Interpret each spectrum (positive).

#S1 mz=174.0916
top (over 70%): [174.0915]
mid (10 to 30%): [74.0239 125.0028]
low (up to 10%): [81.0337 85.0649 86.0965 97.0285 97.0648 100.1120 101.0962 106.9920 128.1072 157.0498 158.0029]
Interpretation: Ion formula probably C11H12NO+. This scan alone may not settle the call. Eluted at 0.6 min.

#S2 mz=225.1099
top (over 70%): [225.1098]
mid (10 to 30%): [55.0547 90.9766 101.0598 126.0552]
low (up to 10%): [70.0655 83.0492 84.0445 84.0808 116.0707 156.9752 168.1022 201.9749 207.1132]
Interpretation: Small ions: 116.0707 C5H10NO2+, 101.0598 C5H9O2+, 84.0808 C5H10N+, 83.0492 C5H7O+, 70.0655 C4H8N+, 55.0547 C4H7+. Often a marker: 70.0655 (proline immonium); isomers are possible. Eluted at 0.7 min.

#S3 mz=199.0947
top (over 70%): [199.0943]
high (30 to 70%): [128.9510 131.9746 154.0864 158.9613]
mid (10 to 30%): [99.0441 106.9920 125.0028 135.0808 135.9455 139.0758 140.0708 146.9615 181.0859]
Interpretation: Small ions: 154.0864 C8H12NO2+, 140.0708 C7H10NO2+, 99.0441 C5H7O2+. Eluted at 0.7 min.

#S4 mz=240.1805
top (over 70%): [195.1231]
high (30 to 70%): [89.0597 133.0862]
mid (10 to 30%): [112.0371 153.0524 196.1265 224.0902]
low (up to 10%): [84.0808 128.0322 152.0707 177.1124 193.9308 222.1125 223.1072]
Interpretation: Ion C10H26NO5+, likely [M+NH4]+ of C10H22O5; structure open. Eluted at 0.6 min.
Chance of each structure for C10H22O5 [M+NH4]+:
  3,6,9,12-Tetraoxatetradecan-1-ol, CCOCCOCCOCCOCCO: 32%
  something else: 68%
Fragment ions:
  195.1231 = C8H19O5+ (C2H7N lost)
  177.1124 = C8H17O4+ (C2H9NO lost)
  89.0597 = C4H9O2+ (C6H17NO3 lost)

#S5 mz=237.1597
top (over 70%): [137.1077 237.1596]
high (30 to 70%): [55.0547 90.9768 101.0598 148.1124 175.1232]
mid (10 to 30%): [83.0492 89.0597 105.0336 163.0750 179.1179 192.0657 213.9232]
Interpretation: Ion formula C13H21N2O2+; adduct and structure open. This scan alone may not settle the call. Eluted at 0.8 min.
Fragment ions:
  237.1596 = C13H21N2O2+ precursor
  179.1179 = C10H15N2O+ (C3H6O lost)
  175.1232 = C11H15N2+ (C2H6O2 lost)
  163.0750 = C10H11O2+ (C3H10N2 lost)
  148.1124 = C10H14N+ (C3H7NO2 lost)
  137.1077 = C8H13N2+ (C5H8O2 lost)
  105.0336 = C7H5O+ (C6H16N2O lost)
  101.0598 = C5H9O2+ (C8H12N2 lost)
  83.0492 = C5H7O+ (C8H14N2O lost)
  55.0547 = C4H7+ (C9H14N2O2 lost)

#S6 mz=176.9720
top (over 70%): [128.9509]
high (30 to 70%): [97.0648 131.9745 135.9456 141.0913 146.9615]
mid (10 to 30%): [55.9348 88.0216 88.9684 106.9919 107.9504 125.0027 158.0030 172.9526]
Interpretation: Reads as inorganic or metal-containing ion. Eluted at 0.8 min.

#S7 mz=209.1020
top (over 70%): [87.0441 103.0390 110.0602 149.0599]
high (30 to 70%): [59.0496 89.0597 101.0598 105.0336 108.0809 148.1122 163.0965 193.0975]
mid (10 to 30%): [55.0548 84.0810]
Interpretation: Mass differences fit CH2O2 to 163.0965. Small ions: 110.0602 C6H8NO+, 108.0809 C7H10N+, 103.0390 C4H7O3+, 101.0598 C5H9O2+, 89.0597 C4H9O2+, 87.0441 C4H7O2+, 84.0810 C5H10N+, 59.0496 C3H7O+, 55.0548 C4H7+. Often a marker: 89.0597 (polyethylene glycol unit), 84.0810 (lysine or pipecolate immonium); isomers are possible. Eluted at 0.6 min.

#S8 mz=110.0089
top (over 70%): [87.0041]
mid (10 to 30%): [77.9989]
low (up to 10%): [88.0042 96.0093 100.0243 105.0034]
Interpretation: Likely magnesium adduct ion: MgC3H4NO2+. Eluted at 0.5 min.

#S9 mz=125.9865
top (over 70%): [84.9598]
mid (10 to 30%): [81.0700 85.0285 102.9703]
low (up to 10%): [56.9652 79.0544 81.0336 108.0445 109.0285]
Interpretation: Likely calcium adduct ion: CaC3H4NO2+. Eluted at 0.6 min.

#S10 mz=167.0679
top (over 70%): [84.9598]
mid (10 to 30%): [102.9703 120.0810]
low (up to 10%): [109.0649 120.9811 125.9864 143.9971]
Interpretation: Unknown. Eluted at 0.6 min.

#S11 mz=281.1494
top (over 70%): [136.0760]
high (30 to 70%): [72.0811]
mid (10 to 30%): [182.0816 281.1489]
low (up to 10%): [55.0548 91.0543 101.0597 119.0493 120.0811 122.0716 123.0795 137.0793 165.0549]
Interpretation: [M+H]+ of C14H20N2O4; a weak lead is Val-Tyr, CC(C)C(N)C(=O)NC(Cc1ccc(O)cc1)C(=O)O or something close to it. Class: Carboxylic acids and derivatives. Eluted at 0.6 min.
Chance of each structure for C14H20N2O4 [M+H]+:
  Val-Tyr, CC(C)C(N)C(=O)NC(Cc1ccc(O)cc1)C(=O)O: 22%
  Tyrosyl-Valine, CC(C)C(NC(=O)C(N)Cc1ccc(O)cc1)C(=O)O: 5%
  something else: 73%
Fragment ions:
  281.1489 = C14H21N2O4+ precursor
  182.0816 = C9H12NO3+ (C5H9NO lost)
  165.0549 = C9H9O3+ (C5H12N2O lost)
  136.0760 = C8H10NO+ (C6H11NO3 lost)
  120.0811 = C8H10N+ (C6H11NO4 lost)
  119.0493 = C8H7O+ (C6H14N2O3 lost)
  101.0597 = C5H9O2+ (C9H12N2O2 lost)
  91.0543 = C7H7+ (C7H14N2O4 lost)
  72.0811 = C4H10N+
  55.0548 = C4H7+

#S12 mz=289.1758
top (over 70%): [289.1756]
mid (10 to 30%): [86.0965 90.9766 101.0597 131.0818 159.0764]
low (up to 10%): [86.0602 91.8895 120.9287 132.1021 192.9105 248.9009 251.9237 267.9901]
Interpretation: Ion formula probably C13H25N2O5+. Class: Carboxylic acids and derivatives. Eluted at 0.8 min.
Chance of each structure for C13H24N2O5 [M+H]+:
  CC(C)CC(NC(=O)CNC(=O)OC(C)(C)C)C(=O)O: 16%
  CC(C)CC(NC(=O)OC(C)(C)C)C(=O)NCC(=O)O: 6%
  something else: 78%
Fragment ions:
  289.1756 = C13H25N2O5+ precursor
  159.0764 = C6H11N2O3+ (C7H14O2 lost)
  132.1021 = C6H14NO2+ (C7H11NO3 lost)
  131.0818 = C5H11N2O2+ (C8H14O3 lost)
  101.0597 = C5H9O2+ (C8H16N2O3 lost)
  86.0965 = C5H12N+
  86.0602 = C4H8NO+

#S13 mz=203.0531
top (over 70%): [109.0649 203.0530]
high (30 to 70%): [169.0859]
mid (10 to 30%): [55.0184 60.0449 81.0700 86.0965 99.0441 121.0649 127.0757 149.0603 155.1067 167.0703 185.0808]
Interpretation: Small ions: 99.0441 C5H7O2+, 60.0449 C2H6NO+. Eluted at 0.7 min.

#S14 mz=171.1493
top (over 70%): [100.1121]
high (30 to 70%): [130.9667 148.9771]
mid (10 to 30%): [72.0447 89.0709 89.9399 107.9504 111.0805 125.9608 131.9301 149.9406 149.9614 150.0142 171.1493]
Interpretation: Ion formula probably C9H19N2O+. Much of the strong signal is not assigned to this ion. Eluted at 0.8 min.

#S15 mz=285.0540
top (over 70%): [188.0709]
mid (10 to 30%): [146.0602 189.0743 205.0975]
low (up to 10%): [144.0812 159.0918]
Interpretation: Likely 3-(1H-indol-3-yl)-2-(sulfoamino)propanoic acid, O=C(O)C(Cc1c[nH]c2ccccc12)NS(=O)(=O)O (C11H12N2O5S, [M+H]+). Eluted at 0.7 min.
Chance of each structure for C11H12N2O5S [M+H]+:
  3-(1H-indol-3-yl)-2-(sulfoamino)propanoic acid, O=C(O)C(Cc1c[nH]c2ccccc12)NS(=O)(=O)O: 71%
  something else: 29%
Fragment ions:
  205.0975 = C11H13N2O2+ (*NC(Cc1c[nH]c2ccccc12)C(=O)O)
  188.0709 = C11H10NO2+ (*C(Cc1c[nH]c2ccccc12)C(=O)O)
  159.0918 = C10H11N2+ tryptophan immonium
  146.0602 = C9H8NO+ (C2H5NO4S lost)
  144.0812 = C10H10N+ (CH3NO5S lost)

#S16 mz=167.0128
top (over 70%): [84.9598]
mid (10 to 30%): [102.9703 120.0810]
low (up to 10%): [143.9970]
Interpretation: Likely calcium adduct ion: CaC5H7N2O2+. Eluted at 0.7 min.

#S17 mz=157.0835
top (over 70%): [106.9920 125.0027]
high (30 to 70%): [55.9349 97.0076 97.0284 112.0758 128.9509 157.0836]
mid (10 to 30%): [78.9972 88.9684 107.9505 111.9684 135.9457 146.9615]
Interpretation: Ion formula probably C6H14NaO3+. This scan alone may not settle the call. Much of the strong signal is not assigned to this ion. Eluted at 0.6 min.

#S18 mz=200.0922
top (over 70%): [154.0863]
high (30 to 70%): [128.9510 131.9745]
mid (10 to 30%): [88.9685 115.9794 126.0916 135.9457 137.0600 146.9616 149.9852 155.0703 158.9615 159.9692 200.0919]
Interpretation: Ion formula probably C9H14NO4+. Much of the strong signal is not assigned to this ion. Eluted at 0.6 min.

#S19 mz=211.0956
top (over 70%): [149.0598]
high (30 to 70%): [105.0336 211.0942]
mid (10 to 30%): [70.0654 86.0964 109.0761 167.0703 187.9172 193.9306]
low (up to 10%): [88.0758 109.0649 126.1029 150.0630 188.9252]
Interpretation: Tentative formulas, best first: C6H16ClN4O2+ 0.09. Small ions: 109.0761 C6H9N2+, 109.0649 C7H9O+, 88.0758 C4H10NO+, 70.0654 C4H8N+. Eluted at 0.8 min.

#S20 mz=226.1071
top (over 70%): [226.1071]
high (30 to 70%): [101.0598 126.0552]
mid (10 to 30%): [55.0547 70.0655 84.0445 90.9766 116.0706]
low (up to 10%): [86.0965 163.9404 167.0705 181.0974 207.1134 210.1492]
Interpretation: Ion formula probably C11H16NO4+. Eluted at 0.7 min.
Fragment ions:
  226.1071 = C11H16NO4+ precursor
  167.0705 = C9H11O3+ (C2H5NO lost)
  126.0552 = C6H8NO2+ (C5H8O2 lost)
  116.0706 = C5H10NO2+ (C6H6O2 lost)
  101.0598 = C5H9O2+ (C6H7NO2 lost)
  86.0965 = C5H12N+ (C6H4O4 lost)
  84.0445 = C4H6NO+ (C7H10O3 lost)
  70.0655 = C4H8N+ (C7H8O4 lost)
  55.0547 = C4H7+ (C7H9NO4 lost)

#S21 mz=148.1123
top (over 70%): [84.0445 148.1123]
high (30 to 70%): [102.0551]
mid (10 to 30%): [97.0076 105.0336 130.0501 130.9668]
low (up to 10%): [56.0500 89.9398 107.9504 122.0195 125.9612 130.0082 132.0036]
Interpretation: Ion formula C10H14N+; adduct and structure open. Possibly formed in the source. Much of the strong signal is not assigned to this ion. Eluted at 0.7 min.

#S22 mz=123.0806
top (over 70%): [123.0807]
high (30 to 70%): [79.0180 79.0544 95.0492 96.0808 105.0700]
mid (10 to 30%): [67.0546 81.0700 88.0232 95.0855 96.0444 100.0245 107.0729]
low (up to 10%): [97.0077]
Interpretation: Ion C8H11O+, likely [M+H]+ of C8H10O; structure open. Eluted at 0.7 min.
Fragment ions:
  123.0807 = C8H11O+ precursor
  105.0700 = C8H9+ (H2O lost)
  95.0855 = C7H11+ (CO lost)
  95.0492 = C6H7O+ (C2H4 lost)
  81.0700 = C6H9+ (C2H2O lost)
  79.0544 = C6H7+ (C2H4O lost)
  79.0180 = C5H3O+ (C3H8 lost)
  67.0546 = C5H7+ (C3H4O lost)

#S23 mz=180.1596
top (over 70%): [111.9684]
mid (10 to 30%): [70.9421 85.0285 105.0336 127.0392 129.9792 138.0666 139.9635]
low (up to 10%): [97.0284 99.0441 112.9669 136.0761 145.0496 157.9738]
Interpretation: Reads as inorganic or metal-containing ion. This scan alone may not settle the call. Eluted at 0.7 min.

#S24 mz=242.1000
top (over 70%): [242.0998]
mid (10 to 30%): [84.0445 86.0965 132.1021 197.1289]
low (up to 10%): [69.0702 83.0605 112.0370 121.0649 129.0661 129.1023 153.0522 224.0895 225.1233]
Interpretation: Ion formula C9H17NNaO5+; adduct and structure open. Eluted at 0.6 min.
Fragment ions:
  242.0998 = C9H17NNaO5+ precursor
  224.0895 = C9H15NNaO4+ (H2O lost)
  153.0522 = C6H10NaO3+ (C3H7NO2 lost)
  132.1021 = C6H14NO2+ (C3H3NaO3 lost)
  121.0649 = C8H9O+ (CH8NNaO4 lost)
  112.0370 = C3H7NNaO2+ (C6H10O3 lost)
  86.0965 = C5H12N+ (C4H5NaO5 lost)
  84.0445 = C4H6NO+ (C5H11NaO4 lost)
  69.0702 = C5H9+ (C4H8NNaO5 lost)

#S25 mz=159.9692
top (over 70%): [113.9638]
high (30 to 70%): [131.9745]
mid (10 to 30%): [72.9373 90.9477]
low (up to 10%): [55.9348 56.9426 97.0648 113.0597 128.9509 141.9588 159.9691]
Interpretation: Reads as inorganic or metal-containing ion. Eluted at 0.7 min.

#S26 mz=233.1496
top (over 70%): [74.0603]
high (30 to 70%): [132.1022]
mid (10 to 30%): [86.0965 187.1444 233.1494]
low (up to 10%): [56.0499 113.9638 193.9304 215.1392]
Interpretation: Ion C10H21N2O4+, likely [M+H]+ of C10H20N2O4; structure open. Class: Carboxylic acids and derivatives. Eluted at 0.6 min.
Chance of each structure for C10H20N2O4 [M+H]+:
  Threonylleucine, CC(C)CC(NC(=O)C(N)C(C)O)C(=O)O: 30%
  Thr-Ile, CCC(C)C(NC(=O)C(N)C(C)O)C(=O)O: 10%
  something else: 60%
Fragment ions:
  233.1494 = C10H21N2O4+ precursor
  215.1392 = C10H19N2O3+ (H2O lost)
  187.1444 = C9H19N2O2+ (CH2O2 lost)
  132.1022 = C6H14NO2+ (C4H7NO2 lost)
  86.0965 = C5H12N+ (C5H9NO4 lost)
  74.0603 = C3H8NO+ (C7H13NO3 lost)
  56.0499 = C3H6N+ (C7H15NO4 lost)

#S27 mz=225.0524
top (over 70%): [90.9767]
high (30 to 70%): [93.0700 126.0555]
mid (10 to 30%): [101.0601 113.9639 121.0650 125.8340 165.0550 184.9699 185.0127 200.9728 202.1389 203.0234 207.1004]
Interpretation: Small ions: 126.0555 C6H8NO2+, 121.0650 C8H9O+, 101.0601 C5H9O2+. Eluted at 0.8 min.

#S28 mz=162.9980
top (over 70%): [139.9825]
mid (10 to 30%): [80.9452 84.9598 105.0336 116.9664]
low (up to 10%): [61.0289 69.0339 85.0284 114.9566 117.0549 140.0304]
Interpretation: Reads as inorganic or metal-containing ion. Eluted at 0.8 min.

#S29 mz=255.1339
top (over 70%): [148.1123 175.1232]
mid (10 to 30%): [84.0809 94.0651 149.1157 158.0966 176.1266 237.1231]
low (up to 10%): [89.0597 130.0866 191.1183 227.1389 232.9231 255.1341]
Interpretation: [M+H]+ of C12H18N2O4; best candidate, uncertain: pyrraline, NC(CCCCn1c(C=O)ccc1CO)C(=O)O. Eluted at 0.7 min.
Chance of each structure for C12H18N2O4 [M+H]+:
  pyrraline, NC(CCCCn1c(C=O)ccc1CO)C(=O)O: 68%
  NC(CCCCc1cc(CO)[nH]c1C=O)C(=O)O: 4%
  something else: 28%
Fragment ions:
  255.1341 = C12H19N2O4+ precursor
  237.1231 = C12H17N2O3+ (H2O lost)
  227.1389 = C11H19N2O3+ (CO lost)
  191.1183 = C11H15N2O+ (CH2O2 + H2O lost)
  175.1232 = C11H15N2+ (CH4O4 lost)
  158.0966 = C11H12N+ (CH7NO4 lost)
  148.1123 = C10H14N+ (C2H5NO4 lost)
  130.0866 = C6H12NO2+ (C6H7NO2 lost)
  94.0651 = C6H8N+ (C6H11NO4 lost)
  89.0597 = C4H9O2+ (C8H10N2O2 lost)
  84.0809 = C5H10N+ (C7H9NO4 lost)
